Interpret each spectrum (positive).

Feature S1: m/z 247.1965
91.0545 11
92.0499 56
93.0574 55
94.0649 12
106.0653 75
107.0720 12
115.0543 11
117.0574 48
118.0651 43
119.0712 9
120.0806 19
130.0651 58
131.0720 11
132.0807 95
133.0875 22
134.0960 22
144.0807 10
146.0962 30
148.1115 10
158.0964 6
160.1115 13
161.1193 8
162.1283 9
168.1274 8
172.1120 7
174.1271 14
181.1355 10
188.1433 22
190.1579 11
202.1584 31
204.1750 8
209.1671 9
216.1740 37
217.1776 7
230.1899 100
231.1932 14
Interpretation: Formula: undetermined. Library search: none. RT 8.6 min.

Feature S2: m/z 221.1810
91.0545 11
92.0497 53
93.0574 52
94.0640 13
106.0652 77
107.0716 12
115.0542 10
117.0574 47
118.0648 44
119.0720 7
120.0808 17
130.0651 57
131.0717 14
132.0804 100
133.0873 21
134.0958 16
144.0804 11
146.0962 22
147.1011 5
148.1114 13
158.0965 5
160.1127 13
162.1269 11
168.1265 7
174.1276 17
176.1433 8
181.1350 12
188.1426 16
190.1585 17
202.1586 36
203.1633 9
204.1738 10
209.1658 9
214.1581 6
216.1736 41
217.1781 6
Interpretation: Formula: undetermined. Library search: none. RT 8.7 min.

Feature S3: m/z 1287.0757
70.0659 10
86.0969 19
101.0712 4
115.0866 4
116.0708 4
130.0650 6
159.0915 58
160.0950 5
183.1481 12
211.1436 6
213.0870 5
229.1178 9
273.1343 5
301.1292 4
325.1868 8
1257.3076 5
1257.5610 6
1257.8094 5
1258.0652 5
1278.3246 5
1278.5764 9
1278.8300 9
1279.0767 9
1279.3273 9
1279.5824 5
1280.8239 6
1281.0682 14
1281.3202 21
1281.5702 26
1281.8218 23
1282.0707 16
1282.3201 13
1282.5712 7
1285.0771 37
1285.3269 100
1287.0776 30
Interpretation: By mass alone: 159.0915 C10H11N2+, 130.0650 C9H8N+, 86.0969 C5H12N+. Possible markers: 159.0915 (tryptophan immonium), 86.0969 (leucine or isoleucine immonium). Formula: undetermined. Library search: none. RT 9.2 min.

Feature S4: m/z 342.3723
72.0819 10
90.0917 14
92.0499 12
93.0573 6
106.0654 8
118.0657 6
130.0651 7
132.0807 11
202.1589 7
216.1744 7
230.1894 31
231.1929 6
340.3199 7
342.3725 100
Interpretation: By mass alone: 130.0651 C9H8N+, 106.0654 C7H8N+, 92.0499 C6H6N+, 90.0917 C4H12NO+. Possible markers: 130.0651 (indole methylene). Formula: undetermined. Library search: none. RT 12.6 min.

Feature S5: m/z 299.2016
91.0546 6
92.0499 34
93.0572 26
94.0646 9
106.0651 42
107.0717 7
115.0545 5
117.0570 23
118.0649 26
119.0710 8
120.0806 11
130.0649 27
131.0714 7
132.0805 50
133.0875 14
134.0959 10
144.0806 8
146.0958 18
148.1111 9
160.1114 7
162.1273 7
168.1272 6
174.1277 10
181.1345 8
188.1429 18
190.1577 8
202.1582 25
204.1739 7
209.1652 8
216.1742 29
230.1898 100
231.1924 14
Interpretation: By mass alone: 115.0545 C9H7+, 106.0651 C7H8N+, 94.0646 C6H8N+, 92.0499 C6H6N+, 91.0546 C7H7+. Formula: undetermined. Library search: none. RT 8.8 min.

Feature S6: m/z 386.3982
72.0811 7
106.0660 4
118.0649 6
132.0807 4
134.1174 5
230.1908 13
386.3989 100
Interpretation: Best ion formula, uncertain: C24H52NO2+. RT 12.5 min.

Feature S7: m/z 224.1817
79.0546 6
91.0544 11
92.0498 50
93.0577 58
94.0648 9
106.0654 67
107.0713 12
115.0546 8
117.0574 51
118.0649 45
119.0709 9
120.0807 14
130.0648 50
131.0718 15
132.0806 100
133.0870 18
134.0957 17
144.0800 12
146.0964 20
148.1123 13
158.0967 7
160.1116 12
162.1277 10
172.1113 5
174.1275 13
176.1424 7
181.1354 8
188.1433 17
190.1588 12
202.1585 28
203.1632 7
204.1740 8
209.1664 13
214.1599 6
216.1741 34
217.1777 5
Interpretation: Formula: undetermined. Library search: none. RT 8.6 min.

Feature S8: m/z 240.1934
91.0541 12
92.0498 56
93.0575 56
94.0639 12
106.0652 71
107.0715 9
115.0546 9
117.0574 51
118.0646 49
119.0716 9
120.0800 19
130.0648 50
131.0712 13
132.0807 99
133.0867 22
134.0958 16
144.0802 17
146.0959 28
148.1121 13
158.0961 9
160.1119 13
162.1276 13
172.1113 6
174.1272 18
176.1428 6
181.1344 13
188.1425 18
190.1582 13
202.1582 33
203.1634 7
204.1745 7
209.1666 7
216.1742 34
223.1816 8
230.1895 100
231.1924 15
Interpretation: Formula: undetermined. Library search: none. RT 8.6 min.

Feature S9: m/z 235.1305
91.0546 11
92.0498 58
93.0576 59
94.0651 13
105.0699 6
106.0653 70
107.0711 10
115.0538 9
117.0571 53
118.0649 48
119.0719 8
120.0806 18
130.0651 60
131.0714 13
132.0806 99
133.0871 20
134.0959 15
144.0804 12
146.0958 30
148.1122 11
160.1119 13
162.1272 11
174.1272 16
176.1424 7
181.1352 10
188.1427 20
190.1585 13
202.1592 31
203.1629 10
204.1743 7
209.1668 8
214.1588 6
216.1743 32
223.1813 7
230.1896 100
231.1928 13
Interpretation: By mass alone: 115.0538 C9H7+. Formula: undetermined. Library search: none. RT 8.7 min.

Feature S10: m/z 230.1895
79.0547 7 C6H7+ loss of C10H17N
91.0546 13 C7H7+ loss of C9H17N
92.0499 61 C6H6N+ loss of C10H18
93.0575 67 C6H7N+•
94.0646 10 C6H8N+ loss of C10H16
106.0651 76 C7H8N+ loss of C9H16
107.0716 10
115.0541 11 C9H7+ loss of C7H17N
117.0576 53 C8H7N+•
118.0645 49 C8H8N+ loss of C8H16
119.0713 12
120.0808 21
130.0649 63 C9H8N+ loss of C7H16
131.0710 13
132.0806 100
133.0866 21
134.0958 19
144.0806 15
146.0960 29
148.1114 13
158.0966 6
160.1119 16
161.1189 6
162.1271 11
174.1267 16
176.1425 6
181.1347 14
188.1428 20
190.1579 14
202.1582 33
203.1640 7
204.1741 11
209.1658 15
216.1742 41
223.1814 8
230.1899 99
Interpretation: C16H24N+; most likely C16H23N as [M+H]+. No structure assigned. (p = 0.78). RT 8.7 min.

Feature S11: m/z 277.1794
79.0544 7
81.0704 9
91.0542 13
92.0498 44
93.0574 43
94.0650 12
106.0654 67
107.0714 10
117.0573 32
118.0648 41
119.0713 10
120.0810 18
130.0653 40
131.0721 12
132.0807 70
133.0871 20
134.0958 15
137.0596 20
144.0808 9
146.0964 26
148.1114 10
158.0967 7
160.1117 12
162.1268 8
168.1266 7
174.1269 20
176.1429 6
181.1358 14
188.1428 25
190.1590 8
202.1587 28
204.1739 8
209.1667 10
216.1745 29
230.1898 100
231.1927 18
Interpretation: By mass alone: 91.0542 C7H7+, 81.0704 C6H9+, 79.0544 C6H7+. Formula: undetermined. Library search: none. RT 9.0 min.

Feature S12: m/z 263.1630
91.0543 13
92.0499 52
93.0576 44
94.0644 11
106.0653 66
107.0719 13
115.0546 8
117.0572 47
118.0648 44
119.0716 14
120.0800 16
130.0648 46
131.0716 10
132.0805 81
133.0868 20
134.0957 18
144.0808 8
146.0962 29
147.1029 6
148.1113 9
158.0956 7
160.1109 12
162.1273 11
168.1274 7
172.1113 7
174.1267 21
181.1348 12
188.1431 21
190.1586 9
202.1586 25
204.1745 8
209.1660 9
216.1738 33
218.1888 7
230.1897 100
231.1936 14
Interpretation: By mass alone: 115.0546 C9H7+, 91.0543 C7H7+. Formula: undetermined. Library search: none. RT 8.6 min.

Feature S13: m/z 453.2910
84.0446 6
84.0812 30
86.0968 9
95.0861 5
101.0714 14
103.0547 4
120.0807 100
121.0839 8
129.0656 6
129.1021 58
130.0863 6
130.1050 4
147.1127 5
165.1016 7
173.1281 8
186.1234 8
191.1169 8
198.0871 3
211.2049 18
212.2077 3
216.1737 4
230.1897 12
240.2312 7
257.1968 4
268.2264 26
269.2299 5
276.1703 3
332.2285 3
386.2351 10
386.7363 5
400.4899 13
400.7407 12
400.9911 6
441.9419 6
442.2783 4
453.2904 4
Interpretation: By mass alone: 173.1281 C8H17N2O2+, 130.0863 C6H12NO2+, 129.1021 C6H13N2O+, 129.0656 C5H9N2O2+, 101.0714 C4H9N2O+, 86.0968 C5H12N+, 84.0812 C5H10N+, 84.0446 C4H6NO+. Possible markers: 84.0812 (lysine or pipecolate immonium). Formula: undetermined. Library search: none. RT 8.9 min.

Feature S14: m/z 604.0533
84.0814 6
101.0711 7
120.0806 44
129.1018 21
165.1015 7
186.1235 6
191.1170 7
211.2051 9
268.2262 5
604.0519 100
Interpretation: By mass alone: 129.1018 C6H13N2O+, 101.0711 C4H9N2O+. Formula: undetermined. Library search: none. RT 8.9 min.

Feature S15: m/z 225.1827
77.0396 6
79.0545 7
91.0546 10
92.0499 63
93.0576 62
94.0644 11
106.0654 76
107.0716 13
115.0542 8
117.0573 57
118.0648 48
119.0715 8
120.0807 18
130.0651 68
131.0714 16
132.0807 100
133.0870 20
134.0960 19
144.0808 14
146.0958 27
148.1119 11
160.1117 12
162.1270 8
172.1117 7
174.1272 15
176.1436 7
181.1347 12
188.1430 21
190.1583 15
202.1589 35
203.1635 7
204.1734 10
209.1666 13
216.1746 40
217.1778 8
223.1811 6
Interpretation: Formula: undetermined. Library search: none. RT 8.7 min.

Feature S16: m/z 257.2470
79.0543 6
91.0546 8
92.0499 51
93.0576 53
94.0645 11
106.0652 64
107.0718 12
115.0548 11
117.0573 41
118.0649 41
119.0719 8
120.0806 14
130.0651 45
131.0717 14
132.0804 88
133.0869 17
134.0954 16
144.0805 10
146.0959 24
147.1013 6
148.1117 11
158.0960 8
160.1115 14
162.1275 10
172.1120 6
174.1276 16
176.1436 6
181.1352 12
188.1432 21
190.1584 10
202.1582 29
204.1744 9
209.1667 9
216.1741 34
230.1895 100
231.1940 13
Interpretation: Formula: undetermined. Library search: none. RT 8.7 min.

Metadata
Sample origin: Lamellodysidea (sponge)
Preparation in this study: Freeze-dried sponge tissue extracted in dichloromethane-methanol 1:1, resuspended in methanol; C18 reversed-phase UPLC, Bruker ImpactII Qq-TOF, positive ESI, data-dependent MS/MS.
This injection: setting: Solomon Islands; method: C18 reversed phase, positive ESI, Bruker ImpactII Qq-TOF; extract: dichloromethane-methanol (1:1); material: frozen sponge tissue
Data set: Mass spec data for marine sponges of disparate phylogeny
